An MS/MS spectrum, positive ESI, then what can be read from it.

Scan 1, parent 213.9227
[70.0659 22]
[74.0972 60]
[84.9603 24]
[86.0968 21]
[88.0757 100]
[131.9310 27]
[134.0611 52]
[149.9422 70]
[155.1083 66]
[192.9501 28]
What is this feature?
Likely inorganic or metal-containing ion. This scan alone may not settle the call. Eluted at 100 s.

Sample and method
Species: Homo sapiens
MS platform: Q Exactive
Study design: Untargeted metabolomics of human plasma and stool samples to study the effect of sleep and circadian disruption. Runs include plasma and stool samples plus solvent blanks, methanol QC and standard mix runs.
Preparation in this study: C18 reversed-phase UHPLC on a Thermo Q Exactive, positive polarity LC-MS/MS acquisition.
Material: blood plasma
Method: C18 RP-UHPLC, positive mode, Q Exactive
Title: ONR HumanStudy
Keywords: Sleep
